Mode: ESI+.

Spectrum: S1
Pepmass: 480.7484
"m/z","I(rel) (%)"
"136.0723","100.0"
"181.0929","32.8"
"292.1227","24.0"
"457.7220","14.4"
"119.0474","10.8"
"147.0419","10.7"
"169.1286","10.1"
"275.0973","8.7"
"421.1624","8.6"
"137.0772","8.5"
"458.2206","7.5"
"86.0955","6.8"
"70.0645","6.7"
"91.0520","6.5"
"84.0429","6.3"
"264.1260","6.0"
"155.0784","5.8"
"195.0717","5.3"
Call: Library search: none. Formula: undetermined. Small ions: 86.0955 C5H12N+, 70.0645 C4H8N+. RT 4.3 min.

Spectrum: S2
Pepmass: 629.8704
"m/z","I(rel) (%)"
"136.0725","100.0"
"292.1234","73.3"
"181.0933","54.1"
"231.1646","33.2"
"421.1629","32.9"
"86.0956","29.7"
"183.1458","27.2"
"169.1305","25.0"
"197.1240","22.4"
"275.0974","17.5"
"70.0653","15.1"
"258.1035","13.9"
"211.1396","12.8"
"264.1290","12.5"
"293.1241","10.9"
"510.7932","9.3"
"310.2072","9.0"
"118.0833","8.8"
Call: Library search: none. Formula: undetermined. Small ions: 86.0956 C5H12N+, 70.0653 C4H8N+. Often a marker: 86.0956 (leucine or isoleucine immonium), 70.0653 (proline immonium); isomers are possible. RT 4.4 min.

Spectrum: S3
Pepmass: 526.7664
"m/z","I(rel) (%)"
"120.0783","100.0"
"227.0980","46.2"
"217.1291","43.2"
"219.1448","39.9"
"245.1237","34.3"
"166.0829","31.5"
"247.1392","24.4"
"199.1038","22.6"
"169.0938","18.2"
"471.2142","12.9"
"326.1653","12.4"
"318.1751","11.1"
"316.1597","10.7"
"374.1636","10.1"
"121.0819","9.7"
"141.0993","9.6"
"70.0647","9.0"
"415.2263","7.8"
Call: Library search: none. Formula: undetermined. Small ions: 70.0647 C4H8N+. RT 4.4 min.

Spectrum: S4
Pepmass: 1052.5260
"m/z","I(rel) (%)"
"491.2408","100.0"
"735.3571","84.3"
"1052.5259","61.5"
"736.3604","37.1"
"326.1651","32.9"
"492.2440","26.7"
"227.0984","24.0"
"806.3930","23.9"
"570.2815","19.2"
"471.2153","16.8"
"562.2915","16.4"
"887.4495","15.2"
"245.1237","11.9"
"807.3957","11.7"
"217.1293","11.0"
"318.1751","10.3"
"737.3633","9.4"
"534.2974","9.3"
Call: Tentative composition C52H87KNO14S2+. This ion alone may not settle the call. RT 4.4 min.
Annotated peaks: 1052.5259 = C52H87KNO14S2+ precursor; 318.1751 = C15H28NO4S+

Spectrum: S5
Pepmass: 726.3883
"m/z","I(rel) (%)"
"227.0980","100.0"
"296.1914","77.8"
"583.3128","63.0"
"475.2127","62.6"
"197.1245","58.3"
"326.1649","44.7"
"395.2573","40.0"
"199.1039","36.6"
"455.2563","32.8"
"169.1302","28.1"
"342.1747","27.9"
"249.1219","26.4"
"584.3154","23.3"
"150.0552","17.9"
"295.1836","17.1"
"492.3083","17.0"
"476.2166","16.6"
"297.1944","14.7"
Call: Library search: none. Formula: undetermined. RT 4.5 min.

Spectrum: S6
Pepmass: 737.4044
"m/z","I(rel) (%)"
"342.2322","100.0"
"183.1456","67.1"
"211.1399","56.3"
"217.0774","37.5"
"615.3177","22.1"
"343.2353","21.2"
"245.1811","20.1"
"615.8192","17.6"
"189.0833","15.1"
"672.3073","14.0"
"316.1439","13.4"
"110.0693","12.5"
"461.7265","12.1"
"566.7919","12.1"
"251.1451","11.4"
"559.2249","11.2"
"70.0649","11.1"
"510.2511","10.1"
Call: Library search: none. Formula: undetermined. Small ions: 70.0649 C4H8N+. RT 4.5 min.

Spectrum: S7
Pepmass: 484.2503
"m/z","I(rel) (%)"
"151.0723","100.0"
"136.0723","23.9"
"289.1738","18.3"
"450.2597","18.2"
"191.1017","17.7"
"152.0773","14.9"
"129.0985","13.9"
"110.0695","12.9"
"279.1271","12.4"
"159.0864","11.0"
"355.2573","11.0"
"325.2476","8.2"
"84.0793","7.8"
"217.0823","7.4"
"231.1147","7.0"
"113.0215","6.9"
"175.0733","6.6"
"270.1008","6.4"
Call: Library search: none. Formula: undetermined. Losses from the precursor: H2S to 450.2597. RT 4.6 min.

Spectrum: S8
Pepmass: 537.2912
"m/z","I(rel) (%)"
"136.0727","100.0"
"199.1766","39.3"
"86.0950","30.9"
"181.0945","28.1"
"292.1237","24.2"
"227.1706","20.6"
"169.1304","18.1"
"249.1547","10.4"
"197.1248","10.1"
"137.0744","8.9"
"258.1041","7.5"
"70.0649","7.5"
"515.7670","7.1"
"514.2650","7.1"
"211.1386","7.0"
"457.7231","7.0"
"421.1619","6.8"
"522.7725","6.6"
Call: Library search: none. Formula: undetermined. Small ions: 86.0950 C5H12N+, 70.0649 C4H8N+. Often a marker: 86.0950 (leucine or isoleucine immonium); isomers are possible. RT 4.6 min.

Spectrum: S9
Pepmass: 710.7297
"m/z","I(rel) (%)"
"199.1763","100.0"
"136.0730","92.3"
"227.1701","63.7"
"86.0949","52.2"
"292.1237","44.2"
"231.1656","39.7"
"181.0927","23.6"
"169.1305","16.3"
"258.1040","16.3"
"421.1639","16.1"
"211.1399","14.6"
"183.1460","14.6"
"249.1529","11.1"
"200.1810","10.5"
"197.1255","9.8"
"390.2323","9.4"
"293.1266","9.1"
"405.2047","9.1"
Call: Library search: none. Formula: undetermined. RT 4.6 min.

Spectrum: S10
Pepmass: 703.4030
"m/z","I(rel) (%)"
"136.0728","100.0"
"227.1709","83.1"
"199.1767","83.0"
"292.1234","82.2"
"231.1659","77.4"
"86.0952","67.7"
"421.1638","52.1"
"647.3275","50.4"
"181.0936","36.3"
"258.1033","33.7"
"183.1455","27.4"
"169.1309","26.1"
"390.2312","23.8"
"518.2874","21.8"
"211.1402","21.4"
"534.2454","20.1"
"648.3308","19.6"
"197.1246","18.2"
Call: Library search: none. Formula: undetermined. Small ions: 86.0952 C5H12N+. Often a marker: 86.0952 (leucine or isoleucine immonium); isomers are possible. RT 4.6 min.

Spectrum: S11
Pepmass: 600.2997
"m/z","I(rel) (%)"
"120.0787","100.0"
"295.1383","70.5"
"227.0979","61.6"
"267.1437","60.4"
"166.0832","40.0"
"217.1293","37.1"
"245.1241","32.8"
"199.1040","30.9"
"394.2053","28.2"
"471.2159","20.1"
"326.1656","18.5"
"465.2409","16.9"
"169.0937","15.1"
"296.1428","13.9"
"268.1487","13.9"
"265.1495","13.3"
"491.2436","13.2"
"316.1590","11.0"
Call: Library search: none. Formula: undetermined. RT 4.8 min.

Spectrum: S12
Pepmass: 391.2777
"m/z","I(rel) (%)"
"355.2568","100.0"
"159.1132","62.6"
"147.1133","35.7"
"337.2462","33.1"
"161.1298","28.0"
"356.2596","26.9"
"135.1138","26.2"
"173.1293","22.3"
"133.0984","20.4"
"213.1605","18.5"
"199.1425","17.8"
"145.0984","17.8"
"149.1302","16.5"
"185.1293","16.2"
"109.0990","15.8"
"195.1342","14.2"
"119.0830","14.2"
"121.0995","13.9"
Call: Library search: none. Formula: undetermined. Losses from the precursor: 2 H2O to 355.2568, 3 H2O to 337.2462. RT 4.8 min.

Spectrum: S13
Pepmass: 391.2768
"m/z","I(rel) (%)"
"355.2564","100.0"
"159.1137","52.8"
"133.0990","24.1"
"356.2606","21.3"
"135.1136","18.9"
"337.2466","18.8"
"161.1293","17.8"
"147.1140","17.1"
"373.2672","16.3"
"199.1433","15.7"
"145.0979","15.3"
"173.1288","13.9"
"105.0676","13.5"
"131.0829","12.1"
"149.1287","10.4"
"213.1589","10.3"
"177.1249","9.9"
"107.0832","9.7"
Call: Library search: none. Formula: undetermined. Losses from the precursor: H2O to 373.2672, 2 H2O to 355.2564, 3 H2O to 337.2466. RT 4.9 min.

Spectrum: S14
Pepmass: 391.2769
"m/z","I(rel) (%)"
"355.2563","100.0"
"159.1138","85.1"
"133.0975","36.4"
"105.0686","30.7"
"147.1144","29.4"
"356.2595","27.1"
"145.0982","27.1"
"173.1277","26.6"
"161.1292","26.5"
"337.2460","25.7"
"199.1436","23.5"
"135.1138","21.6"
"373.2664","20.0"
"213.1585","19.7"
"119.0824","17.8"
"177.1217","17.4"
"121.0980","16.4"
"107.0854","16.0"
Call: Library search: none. Formula: undetermined. Losses from the precursor: H2O to 373.2664, 2 H2O to 355.2563, 3 H2O to 337.2460. Small ions: 107.0854 C8H11+. RT 5.0 min.

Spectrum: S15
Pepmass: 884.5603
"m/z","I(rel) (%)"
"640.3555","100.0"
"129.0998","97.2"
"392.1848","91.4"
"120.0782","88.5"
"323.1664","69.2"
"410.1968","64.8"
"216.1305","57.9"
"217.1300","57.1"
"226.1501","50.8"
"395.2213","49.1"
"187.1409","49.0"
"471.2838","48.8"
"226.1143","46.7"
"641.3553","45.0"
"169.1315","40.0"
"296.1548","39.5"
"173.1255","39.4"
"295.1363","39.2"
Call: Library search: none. Formula: undetermined. RT 5.3 min.

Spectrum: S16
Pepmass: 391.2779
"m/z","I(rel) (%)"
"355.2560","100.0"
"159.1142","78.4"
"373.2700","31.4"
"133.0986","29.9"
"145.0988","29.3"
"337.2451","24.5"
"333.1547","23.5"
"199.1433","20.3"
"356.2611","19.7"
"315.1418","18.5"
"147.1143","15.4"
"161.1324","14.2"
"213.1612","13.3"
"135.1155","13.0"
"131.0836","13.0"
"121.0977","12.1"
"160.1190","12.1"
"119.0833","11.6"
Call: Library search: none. Formula: undetermined. Losses from the precursor: 2 H2O to 355.2560, 3 H2O to 337.2451. Small ions: 161.1324 C12H17+. RT 5.5 min.

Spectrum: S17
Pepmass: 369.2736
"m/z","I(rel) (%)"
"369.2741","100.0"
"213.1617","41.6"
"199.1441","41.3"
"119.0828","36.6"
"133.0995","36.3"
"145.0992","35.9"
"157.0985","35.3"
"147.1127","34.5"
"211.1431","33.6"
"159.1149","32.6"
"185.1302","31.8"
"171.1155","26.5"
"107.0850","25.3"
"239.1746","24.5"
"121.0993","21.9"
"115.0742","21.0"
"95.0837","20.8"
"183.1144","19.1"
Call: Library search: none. Formula: undetermined. Small ions: 107.0850 C8H11+. RT 6.0 min.

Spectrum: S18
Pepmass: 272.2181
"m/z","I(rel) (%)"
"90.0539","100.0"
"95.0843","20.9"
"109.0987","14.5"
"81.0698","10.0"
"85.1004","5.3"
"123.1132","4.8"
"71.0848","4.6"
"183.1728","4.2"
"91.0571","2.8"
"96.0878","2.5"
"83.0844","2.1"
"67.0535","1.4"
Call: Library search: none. Formula: undetermined. RT 6.4 min.

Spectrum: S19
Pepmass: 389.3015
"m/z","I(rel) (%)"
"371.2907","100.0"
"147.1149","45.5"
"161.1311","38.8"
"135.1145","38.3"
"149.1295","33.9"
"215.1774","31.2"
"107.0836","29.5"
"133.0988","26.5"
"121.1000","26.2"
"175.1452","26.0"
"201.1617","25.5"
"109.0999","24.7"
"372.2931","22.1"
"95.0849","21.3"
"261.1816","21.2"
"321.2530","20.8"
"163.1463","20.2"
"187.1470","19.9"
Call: Tentative composition C25H41O3+. This scan alone may not settle the call. Much of the strong signal is not assigned to this ion. RT 7.0 min.

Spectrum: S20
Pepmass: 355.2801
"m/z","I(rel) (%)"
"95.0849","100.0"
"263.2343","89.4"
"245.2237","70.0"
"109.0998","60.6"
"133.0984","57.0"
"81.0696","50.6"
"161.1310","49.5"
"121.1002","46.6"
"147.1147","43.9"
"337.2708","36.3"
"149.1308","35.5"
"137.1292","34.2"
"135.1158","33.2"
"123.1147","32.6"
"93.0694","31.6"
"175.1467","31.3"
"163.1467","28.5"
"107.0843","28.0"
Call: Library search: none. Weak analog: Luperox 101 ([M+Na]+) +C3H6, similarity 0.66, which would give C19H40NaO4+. Formula: undetermined. Losses from the precursor: H2O to 337.2708. Small ions: 95.0849 C7H11+, 93.0694 C7H9+, 81.0696 C6H9+. RT 7.5 min.

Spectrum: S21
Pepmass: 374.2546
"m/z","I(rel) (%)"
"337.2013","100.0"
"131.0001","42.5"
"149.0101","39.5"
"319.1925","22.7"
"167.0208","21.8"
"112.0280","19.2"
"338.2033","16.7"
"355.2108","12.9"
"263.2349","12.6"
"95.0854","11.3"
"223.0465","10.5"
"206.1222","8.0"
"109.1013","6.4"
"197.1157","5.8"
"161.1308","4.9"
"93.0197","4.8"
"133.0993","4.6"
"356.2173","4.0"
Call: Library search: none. Formula: undetermined. Small ions: 109.1013 C8H13+, 95.0854 C7H11+. RT 7.6 min.

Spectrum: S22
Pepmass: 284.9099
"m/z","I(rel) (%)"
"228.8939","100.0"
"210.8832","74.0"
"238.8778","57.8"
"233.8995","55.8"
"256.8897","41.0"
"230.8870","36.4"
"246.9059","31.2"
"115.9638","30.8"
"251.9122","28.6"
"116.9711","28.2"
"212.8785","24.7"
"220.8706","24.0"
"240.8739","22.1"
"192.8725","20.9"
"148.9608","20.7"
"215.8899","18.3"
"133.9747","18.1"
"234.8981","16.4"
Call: Likely inorganic or metal-containing ion. RT 10.3 min.

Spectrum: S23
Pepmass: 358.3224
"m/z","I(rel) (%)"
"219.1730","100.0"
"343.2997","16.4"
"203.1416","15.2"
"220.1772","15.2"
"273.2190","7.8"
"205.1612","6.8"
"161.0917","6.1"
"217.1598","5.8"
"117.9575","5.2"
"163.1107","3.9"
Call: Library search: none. Formula candidates: C23H40N3+, score 0.29. RT 10.3 min.

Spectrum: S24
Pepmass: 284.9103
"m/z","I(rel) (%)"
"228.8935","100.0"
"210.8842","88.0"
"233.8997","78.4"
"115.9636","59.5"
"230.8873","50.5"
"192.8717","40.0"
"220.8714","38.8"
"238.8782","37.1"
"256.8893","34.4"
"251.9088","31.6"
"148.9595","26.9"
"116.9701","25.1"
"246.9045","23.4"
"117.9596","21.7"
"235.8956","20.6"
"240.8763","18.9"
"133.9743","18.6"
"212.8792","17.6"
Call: Likely inorganic or metal-containing ion. RT 10.8 min.

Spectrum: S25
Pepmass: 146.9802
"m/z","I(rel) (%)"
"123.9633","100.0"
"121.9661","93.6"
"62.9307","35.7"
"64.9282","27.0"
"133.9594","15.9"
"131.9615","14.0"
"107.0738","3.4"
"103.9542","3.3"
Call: Likely inorganic or metal-containing ion. RT 12.1 min.

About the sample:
Source: Mus musculus
Instrument: impact
Sample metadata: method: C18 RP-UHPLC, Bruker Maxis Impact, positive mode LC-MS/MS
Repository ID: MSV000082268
